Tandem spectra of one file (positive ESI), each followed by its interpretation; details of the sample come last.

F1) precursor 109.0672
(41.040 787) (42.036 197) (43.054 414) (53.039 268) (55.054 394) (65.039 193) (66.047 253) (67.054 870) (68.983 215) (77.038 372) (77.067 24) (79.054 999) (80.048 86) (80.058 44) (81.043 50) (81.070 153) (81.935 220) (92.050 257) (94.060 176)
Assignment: Fragments with one fitting formula: 65.039 C5H5+, 53.039 C4H5+, 41.040 C3H5+. Formula: undetermined. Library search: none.

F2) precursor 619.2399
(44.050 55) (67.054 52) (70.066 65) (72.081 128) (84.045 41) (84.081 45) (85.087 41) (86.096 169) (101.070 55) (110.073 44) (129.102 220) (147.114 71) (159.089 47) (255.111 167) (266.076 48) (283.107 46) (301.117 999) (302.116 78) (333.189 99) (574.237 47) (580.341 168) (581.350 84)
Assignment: Fragments with one fitting formula: 101.070 C4H9N2O+, 86.096 C5H12N+, 72.081 C4H10N+, 70.066 C4H8N+, 67.054 C5H7+, 44.050 C2H6N+. Formula: undetermined. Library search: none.

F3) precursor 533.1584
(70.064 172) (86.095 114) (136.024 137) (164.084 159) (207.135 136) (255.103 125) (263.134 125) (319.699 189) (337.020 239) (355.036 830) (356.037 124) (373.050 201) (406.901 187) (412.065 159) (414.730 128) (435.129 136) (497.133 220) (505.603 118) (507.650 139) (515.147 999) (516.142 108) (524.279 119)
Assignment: Mass differences fit H2O to 515.147. Fragments with one fitting formula: 70.064 C4H8N+. Formula: undetermined. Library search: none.

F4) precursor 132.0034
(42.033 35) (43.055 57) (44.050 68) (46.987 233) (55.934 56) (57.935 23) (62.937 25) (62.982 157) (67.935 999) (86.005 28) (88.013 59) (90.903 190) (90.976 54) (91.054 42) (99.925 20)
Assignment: Likely inorganic or metal-containing ion. Estimated probability 0.80.

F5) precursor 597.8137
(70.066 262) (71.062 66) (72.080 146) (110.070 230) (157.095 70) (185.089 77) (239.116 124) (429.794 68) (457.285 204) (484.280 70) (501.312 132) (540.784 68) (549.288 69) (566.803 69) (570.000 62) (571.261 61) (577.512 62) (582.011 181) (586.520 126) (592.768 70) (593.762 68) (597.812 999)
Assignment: Fragments with one fitting formula: 72.080 C4H10N+, 70.066 C4H8N+. Formula: undetermined. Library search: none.

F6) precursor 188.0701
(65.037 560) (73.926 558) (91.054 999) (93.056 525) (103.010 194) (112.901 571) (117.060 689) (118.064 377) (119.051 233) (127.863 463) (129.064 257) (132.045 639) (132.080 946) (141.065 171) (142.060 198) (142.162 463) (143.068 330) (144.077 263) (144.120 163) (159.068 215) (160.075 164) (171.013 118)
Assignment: Tentative composition C11H10NO2+. Some main peaks are unassigned, so the spectrum may be mixed.

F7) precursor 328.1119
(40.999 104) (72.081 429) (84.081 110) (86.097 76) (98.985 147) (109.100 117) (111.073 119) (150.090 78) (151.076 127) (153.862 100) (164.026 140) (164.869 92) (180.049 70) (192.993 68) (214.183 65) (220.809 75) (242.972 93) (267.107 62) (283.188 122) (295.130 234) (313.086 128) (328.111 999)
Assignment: Fragments with one fitting formula: 86.097 C5H12N+, 84.081 C5H10N+, 72.081 C4H10N+. Formula: undetermined. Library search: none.

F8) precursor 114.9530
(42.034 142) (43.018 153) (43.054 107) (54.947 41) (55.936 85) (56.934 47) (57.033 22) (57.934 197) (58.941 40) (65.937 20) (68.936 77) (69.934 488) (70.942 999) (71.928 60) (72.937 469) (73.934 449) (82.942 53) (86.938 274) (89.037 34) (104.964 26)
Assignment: Likely inorganic or metal-containing ion. Estimated probability 0.80.

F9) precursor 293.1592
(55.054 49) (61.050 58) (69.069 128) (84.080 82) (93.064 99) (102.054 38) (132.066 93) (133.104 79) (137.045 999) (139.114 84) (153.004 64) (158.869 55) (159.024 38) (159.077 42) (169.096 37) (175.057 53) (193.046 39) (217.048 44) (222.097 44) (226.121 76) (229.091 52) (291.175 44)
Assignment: Fragments with one fitting formula: 84.080 C5H10N+, 69.069 C5H9+. Ranked ion formulas (unconfirmed): C14H21N4O3+ (58% of fragment height). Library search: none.

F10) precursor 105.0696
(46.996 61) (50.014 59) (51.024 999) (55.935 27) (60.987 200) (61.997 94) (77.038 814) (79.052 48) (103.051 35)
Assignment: Tentative composition C8H9+. This spectrum alone may not be enough to confirm it. Estimated probability 0.74.
Annotated peaks: 51.024 C4H3+ (C4H6 lost) | 77.038 C6H5+ (C2H4 lost)

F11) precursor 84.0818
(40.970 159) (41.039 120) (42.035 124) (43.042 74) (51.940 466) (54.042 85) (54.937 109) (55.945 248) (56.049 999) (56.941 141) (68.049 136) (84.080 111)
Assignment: Mass differences fit C2H4 to 56.049, C3H6 to 42.035. Fragments with one fitting formula: 56.049 C3H6N+, 41.039 C3H5+. Formula: undetermined. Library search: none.

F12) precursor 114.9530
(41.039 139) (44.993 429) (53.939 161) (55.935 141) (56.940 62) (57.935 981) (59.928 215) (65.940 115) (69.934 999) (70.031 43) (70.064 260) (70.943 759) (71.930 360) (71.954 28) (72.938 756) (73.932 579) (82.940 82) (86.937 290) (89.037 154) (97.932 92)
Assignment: Likely inorganic or metal-containing ion. Estimated probability 0.80.

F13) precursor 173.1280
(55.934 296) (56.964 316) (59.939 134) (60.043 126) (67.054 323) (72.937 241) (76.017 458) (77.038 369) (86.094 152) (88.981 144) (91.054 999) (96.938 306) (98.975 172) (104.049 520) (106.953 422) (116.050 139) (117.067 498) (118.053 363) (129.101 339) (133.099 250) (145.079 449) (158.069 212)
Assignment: Fragments with one fitting formula: 67.054 C5H7+. Formula: undetermined. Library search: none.

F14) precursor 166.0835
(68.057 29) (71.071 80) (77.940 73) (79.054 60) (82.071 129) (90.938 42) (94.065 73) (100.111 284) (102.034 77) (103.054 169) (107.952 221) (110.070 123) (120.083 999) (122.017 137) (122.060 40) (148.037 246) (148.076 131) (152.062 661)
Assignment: Fragments with one fitting formula: 94.065 C6H8N+. Formula: undetermined. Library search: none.

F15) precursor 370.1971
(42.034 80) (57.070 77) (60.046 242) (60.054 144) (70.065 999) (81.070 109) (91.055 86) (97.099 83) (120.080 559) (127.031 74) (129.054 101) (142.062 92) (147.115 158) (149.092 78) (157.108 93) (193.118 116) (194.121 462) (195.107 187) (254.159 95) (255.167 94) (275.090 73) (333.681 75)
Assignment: Fragments with one fitting formula: 120.080 C8H10N+, 91.055 C7H7+, 81.070 C6H9+, 70.065 C4H8N+, 57.070 C4H9+, 42.034 C2H4N+. Formula: undetermined. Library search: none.

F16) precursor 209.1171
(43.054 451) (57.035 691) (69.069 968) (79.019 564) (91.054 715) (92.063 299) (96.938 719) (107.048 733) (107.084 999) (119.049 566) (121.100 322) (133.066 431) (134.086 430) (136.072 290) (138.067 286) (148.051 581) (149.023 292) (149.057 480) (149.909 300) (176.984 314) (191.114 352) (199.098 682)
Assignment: Likely formula C12H16O3 ([M+H]+, ion C12H17O3+). Some main peaks are unassigned, so the spectrum may be mixed.

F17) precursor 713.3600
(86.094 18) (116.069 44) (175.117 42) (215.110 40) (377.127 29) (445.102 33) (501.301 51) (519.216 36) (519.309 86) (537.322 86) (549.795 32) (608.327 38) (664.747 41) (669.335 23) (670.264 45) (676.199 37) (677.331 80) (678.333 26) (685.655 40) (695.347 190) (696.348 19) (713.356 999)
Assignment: Mass differences fit H2O to 695.347. Fragments with one fitting formula: 116.069 C5H10NO2+. Formula: undetermined. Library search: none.

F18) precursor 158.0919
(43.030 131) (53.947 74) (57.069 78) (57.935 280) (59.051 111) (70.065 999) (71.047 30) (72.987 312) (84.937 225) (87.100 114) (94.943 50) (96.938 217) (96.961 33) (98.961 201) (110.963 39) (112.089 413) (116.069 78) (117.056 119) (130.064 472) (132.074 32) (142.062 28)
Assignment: Fragments with one fitting formula: 70.065 C4H8N+, 57.069 C4H9+. Formula: undetermined. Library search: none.

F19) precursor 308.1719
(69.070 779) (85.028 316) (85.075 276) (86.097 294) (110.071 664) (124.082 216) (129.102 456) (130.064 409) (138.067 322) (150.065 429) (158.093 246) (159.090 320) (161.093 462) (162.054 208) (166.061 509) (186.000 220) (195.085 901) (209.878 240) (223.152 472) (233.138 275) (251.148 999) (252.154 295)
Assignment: Fragments with one fitting formula: 86.097 C5H12N+, 85.075 C4H9N2+, 85.028 C4H5O2+, 69.070 C5H9+. Formula: undetermined. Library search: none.

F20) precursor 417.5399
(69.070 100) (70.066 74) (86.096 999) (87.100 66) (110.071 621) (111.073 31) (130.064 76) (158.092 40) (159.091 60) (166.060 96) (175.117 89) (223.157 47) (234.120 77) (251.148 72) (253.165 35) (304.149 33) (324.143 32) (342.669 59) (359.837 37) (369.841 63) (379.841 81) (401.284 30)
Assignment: Fragments with one fitting formula: 159.091 C10H11N2+, 86.096 C5H12N+, 70.066 C4H8N+, 69.070 C5H9+. Formula: undetermined. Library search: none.

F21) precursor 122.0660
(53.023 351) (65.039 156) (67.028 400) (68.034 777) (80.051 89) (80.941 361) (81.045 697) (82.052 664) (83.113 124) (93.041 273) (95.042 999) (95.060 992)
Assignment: Mass differences fit 3 H2O to 68.034. Formula: undetermined. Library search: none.

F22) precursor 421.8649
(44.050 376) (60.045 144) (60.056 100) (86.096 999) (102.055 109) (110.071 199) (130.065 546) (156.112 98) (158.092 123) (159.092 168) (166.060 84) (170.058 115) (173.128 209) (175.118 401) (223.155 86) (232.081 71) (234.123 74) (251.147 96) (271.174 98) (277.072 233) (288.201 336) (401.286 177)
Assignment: Fragments with one fitting formula: 158.092 C6H12N3O2+, 130.065 C9H8N+, 102.055 C4H8NO2+, 86.096 C5H12N+, 60.045 C2H6NO+, 44.050 C2H6N+. Formula: undetermined. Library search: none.

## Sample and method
Species: Homo sapiens
Acquired on: 6545 Q-TOF LC/MS
Study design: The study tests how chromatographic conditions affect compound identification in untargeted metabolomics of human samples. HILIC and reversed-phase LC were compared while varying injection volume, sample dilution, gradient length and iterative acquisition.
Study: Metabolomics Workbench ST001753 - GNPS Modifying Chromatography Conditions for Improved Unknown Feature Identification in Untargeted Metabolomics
